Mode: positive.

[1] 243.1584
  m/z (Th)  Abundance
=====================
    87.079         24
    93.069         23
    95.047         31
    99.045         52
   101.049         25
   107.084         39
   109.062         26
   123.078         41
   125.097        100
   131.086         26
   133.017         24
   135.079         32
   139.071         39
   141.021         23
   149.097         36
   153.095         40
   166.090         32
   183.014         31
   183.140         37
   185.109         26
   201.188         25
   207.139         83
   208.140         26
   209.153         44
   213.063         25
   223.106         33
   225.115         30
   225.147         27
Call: Ion formula probably C13H23O4+. Much of the strong signal is not assigned to this ion. Elutes at 2.9 min.

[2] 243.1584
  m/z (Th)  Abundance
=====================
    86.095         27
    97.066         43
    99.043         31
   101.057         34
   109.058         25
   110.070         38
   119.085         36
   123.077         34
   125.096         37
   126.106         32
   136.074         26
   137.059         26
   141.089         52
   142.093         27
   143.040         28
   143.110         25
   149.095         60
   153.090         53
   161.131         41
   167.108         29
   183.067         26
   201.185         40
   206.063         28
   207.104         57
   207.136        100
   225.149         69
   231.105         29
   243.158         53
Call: Precursor loses 2 H2O to 207.136. Small ions: 167.108 C10H15O2+. Elutes at 2.9 min.

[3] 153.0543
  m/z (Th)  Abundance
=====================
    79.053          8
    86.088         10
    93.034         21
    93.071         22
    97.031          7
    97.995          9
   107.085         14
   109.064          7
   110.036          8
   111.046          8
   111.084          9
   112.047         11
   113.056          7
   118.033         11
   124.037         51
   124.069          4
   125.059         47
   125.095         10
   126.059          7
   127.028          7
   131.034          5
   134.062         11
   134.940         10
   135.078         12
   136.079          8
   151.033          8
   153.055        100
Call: Likely formula C8H8O3 ([M+H]+, ion C8H9O3+). Elutes at 2.9 min.

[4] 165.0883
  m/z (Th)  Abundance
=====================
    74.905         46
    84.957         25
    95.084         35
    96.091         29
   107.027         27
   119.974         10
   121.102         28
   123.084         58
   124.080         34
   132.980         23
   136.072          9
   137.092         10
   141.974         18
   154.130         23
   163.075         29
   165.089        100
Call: Ion formula probably C8H14NaO2+. This scan alone may not settle the call. Elutes at 2.9 min.

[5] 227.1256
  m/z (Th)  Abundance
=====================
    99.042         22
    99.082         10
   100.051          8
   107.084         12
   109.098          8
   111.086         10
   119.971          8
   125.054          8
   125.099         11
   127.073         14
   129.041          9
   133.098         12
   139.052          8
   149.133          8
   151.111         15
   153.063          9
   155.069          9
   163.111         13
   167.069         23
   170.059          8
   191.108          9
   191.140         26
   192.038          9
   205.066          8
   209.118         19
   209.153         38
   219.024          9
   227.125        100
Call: No confident match or formula. Elutes at 2.9 min.

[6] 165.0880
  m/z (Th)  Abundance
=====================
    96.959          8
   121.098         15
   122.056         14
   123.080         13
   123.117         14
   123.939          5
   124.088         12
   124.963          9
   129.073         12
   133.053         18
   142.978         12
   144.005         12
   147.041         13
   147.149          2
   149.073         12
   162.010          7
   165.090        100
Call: Ion formula probably C8H14NaO2+. This scan alone may not settle the call. Elutes at 2.9 min.

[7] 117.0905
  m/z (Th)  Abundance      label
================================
    83.062         16
    87.043         19  C4H7O2+
    89.059         20  C4H9O2+
    90.062         15
    99.079         10  C6H11O+
   117.091        100 C6H13O2+ (precursor)
Call: Ion formula probably C6H13O2+. Possibly formed in the source. Elutes at 2.9 min.

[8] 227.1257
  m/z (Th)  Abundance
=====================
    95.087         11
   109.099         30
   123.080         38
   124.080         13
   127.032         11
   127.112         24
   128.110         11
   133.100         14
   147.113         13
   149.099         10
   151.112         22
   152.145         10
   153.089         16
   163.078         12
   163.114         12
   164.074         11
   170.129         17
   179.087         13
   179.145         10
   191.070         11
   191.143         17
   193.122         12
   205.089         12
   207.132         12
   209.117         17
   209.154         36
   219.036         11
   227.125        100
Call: Composition C10H20NaO4+; not identified further. This ion alone may not settle the call. Elutes at 2.9 min.

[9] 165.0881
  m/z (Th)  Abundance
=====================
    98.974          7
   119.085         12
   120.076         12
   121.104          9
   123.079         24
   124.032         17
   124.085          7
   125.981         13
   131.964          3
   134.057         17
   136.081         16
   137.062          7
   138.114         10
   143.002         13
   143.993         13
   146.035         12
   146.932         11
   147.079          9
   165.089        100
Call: Ion formula probably C8H14NaO2+. This scan alone may not settle the call. Elutes at 2.9 min.

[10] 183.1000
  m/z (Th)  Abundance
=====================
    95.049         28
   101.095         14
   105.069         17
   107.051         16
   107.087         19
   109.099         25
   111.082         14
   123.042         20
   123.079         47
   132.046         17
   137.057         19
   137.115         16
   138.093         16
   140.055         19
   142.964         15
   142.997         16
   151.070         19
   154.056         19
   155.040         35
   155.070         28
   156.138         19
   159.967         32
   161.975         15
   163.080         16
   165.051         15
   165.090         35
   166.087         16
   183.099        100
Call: Ion formula probably C8H16NaO3+. This scan alone may not settle the call. Elutes at 2.9 min.

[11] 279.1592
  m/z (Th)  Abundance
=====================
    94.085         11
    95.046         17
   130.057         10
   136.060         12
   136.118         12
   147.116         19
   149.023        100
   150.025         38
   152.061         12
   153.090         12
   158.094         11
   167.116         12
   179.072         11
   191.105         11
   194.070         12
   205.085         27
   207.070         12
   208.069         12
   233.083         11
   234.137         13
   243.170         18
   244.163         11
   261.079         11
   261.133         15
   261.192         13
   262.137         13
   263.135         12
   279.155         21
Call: Likely formula C16H22O4 ([M+H]+, ion C16H23O4+). Elutes at 2.8 min.

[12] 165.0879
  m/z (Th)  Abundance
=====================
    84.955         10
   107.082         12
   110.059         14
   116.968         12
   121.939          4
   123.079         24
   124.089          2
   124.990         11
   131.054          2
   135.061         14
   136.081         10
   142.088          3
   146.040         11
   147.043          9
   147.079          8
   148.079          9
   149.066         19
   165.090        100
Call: Ion formula probably C8H14NaO2+. This scan alone may not settle the call. Elutes at 2.9 min.

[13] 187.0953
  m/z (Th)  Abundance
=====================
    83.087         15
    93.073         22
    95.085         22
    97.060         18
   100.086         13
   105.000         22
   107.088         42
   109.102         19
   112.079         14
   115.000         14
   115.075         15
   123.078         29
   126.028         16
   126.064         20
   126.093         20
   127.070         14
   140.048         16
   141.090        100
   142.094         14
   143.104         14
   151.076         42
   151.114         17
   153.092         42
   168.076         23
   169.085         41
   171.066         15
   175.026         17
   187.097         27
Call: Composition C9H15O4+; not identified further. This scan alone may not settle the call. Elutes at 2.9 min.

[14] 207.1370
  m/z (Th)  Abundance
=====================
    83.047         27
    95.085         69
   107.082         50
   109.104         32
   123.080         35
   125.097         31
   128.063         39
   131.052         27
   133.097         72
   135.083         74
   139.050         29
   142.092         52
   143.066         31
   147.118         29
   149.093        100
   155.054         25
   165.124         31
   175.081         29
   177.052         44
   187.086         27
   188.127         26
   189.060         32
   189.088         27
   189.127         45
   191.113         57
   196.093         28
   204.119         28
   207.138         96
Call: Composition C13H19O2+; not identified further. This scan alone may not settle the call. Much of the strong signal is not assigned to this ion. Elutes at 2.9 min.

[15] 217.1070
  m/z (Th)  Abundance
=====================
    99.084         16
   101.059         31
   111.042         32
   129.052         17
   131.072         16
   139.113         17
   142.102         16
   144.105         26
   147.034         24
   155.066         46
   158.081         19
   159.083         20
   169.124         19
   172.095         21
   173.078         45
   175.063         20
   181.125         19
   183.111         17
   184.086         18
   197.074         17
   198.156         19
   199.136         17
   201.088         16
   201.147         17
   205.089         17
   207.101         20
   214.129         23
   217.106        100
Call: Ion formula probably C10H17O5+. This scan alone may not settle the call. Much of the strong signal is not assigned to this ion. Elutes at 2.8 min.

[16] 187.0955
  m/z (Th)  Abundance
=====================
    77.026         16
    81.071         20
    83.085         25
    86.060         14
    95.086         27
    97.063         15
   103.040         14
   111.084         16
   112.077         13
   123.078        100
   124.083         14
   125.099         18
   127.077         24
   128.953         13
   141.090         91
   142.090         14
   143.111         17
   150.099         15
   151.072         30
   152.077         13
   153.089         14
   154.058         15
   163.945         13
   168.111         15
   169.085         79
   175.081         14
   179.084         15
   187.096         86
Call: Composition C9H15O4+; not identified further. This scan alone may not settle the call. Elutes at 2.9 min.

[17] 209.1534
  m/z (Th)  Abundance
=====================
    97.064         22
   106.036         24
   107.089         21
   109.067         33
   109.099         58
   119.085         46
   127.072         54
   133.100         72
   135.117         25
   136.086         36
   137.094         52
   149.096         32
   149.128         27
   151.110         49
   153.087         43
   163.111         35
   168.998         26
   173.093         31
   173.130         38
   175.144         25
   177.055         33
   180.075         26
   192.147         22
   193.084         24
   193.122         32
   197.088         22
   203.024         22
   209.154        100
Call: Ion formula probably C13H21O2+. Elutes at 2.9 min.

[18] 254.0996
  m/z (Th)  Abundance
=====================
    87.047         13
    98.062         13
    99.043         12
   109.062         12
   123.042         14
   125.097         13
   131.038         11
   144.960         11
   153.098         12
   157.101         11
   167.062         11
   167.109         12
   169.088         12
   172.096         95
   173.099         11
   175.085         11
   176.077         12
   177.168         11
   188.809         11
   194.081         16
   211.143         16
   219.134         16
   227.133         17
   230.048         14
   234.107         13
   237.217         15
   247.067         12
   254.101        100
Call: Composition C10H17NNaO5+; not identified further. This ion alone may not settle the call. Elutes at 2.9 min.

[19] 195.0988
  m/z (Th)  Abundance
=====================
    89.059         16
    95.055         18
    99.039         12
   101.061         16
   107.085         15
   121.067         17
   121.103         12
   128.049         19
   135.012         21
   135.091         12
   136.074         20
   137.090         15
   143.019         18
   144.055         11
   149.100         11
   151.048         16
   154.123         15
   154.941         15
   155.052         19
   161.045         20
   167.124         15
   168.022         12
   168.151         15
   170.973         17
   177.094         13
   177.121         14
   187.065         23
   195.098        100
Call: Small ions: 89.059 C4H9O2+. Often a marker: 89.059 (polyethylene glycol unit); isomers are possible. Elutes at 2.9 min.

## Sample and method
Listed for the study as a whole: Homo sapiens, environmental samples
Acquired on: maXis
Preparation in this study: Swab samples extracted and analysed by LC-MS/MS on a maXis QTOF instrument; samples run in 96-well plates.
Material: house floor surface
Project: Amazon skin and environmental samples
MassIVE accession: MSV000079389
